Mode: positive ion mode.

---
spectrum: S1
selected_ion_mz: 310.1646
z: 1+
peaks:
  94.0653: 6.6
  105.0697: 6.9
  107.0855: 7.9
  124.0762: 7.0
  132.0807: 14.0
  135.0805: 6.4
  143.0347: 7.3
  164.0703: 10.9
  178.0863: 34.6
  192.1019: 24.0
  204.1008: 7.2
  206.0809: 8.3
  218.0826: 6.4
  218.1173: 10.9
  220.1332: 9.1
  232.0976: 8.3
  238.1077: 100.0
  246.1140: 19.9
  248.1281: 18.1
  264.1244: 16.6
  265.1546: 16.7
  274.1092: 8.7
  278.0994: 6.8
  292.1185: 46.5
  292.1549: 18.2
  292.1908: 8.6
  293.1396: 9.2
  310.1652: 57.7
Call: Small ions: 135.0805 C9H11O+, 132.0807 C9H10N+, 124.0762 C7H10NO+, 107.0855 C8H11+, 105.0697 C8H9+, 94.0653 C6H8N+. Retention time: 4.5 min.

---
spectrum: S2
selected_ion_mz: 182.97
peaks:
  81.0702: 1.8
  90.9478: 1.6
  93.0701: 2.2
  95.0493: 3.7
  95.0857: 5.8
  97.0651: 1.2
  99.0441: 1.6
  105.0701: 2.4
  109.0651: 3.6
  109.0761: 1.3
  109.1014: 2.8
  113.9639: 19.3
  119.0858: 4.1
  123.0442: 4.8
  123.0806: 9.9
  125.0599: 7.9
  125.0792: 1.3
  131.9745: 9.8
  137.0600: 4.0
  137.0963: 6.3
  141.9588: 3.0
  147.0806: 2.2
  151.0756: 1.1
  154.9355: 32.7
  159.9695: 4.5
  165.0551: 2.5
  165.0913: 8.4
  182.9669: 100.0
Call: No annotation. Retention time: 4.4 min.

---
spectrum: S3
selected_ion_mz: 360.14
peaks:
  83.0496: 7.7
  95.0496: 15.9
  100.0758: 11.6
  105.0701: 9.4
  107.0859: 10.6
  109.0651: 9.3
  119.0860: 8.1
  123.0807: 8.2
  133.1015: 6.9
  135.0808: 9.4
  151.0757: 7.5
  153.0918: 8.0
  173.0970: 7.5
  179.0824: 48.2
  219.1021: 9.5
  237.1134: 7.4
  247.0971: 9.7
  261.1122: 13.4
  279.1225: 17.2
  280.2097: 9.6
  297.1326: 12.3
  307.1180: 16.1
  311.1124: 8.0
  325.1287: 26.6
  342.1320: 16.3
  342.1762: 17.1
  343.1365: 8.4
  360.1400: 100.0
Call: Small ions: 153.0918 C9H13O2+, 135.0808 C9H11O+, 133.1015 C10H13+, 123.0807 C8H11O+, 119.0860 C9H11+, 109.0651 C7H9O+, 107.0859 C8H11+, 105.0701 C8H9+, 100.0758 C5H10NO+, 95.0496 C6H7O+, 83.0496 C5H7O+. Retention time: 4.4 min.

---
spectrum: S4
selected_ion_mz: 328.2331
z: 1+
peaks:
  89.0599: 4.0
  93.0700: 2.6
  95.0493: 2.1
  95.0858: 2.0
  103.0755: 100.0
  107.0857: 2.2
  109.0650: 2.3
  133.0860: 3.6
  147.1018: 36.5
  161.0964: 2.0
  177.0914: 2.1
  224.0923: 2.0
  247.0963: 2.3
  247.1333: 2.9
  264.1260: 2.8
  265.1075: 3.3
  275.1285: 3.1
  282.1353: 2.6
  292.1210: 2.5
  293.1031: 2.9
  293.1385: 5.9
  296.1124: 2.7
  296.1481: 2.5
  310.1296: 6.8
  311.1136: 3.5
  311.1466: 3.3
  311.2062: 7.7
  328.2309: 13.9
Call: Small ions: 103.0755 C5H11O2+. Retention time: 4.4 min.

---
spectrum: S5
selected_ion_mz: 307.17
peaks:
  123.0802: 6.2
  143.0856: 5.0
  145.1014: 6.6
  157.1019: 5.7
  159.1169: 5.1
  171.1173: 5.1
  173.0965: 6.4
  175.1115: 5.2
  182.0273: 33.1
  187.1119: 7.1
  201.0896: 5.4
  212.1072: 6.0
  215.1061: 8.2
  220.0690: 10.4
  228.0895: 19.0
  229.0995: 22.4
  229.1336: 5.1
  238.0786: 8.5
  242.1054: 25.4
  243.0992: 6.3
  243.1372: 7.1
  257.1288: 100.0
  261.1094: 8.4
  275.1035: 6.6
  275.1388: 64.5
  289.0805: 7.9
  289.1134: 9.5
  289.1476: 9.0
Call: Small ions: 171.1173 C13H15+, 159.1169 C12H15+, 157.1019 C12H13+, 145.1014 C11H13+, 143.0856 C11H11+. Retention time: 4.4 min.

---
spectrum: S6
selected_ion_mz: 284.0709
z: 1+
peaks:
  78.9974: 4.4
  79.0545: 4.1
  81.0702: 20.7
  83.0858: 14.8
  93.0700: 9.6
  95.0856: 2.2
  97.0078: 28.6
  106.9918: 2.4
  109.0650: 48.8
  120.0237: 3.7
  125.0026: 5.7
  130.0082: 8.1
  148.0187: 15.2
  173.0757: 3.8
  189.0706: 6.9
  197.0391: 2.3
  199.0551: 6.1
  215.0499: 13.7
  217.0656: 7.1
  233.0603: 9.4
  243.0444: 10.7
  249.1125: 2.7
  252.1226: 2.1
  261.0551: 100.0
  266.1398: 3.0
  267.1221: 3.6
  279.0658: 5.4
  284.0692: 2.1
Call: Small ions: 109.0650 C7H9O+, 93.0700 C7H9+, 83.0858 C6H11+, 81.0702 C6H9+. Retention time: 4.5 min.

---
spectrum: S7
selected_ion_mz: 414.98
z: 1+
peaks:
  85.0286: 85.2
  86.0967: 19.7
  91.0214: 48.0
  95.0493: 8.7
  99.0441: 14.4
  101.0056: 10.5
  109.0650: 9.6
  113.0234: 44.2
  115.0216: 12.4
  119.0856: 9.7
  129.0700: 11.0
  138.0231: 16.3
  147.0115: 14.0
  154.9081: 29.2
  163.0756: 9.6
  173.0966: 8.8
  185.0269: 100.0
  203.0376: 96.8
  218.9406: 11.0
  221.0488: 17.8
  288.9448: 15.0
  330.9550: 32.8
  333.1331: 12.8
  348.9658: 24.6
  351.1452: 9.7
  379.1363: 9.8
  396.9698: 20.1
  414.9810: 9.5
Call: Small ions: 129.0700 C10H9+, 119.0856 C9H11+, 113.0234 C5H5O3+, 109.0650 C7H9O+, 99.0441 C5H7O2+, 95.0493 C6H7O+, 86.0967 C5H12N+, 85.0286 C4H5O2+. Commonly read as 86.0967 (leucine or isoleucine immonium), though other structures fit. Retention time: 4.4 min.

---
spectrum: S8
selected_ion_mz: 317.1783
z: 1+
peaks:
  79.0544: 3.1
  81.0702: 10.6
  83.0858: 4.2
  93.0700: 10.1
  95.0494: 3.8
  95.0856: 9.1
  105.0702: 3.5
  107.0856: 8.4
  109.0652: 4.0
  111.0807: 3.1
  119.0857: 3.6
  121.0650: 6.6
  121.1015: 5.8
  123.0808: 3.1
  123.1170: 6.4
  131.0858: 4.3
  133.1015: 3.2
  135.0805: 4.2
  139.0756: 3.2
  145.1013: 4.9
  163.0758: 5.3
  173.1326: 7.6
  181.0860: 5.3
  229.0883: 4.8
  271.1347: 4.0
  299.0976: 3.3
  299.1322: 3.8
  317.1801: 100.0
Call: Small ions: 173.1326 C13H17+, 145.1013 C11H13+, 133.1015 C10H13+, 131.0858 C10H11+, 123.1170 C9H15+, 123.0808 C8H11O+, 121.1015 C9H13+, 119.0857 C9H11+, 111.0807 C7H11O+, 109.0652 C7H9O+, 107.0856 C8H11+, 105.0702 C8H9+, 95.0856 C7H11+, 95.0494 C6H7O+, 93.0700 C7H9+, 83.0858 C6H11+, 81.0702 C6H9+, 79.0544 C6H7+. Retention time: 4.4 min.

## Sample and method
Species named by the depositors: Pseudonitzschia
Acquired on: Q-Exactive
Setting: coastal seawater site
Material: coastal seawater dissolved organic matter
Extract: unfiltered
Dataset: Pseudonitzschia Metabolomes
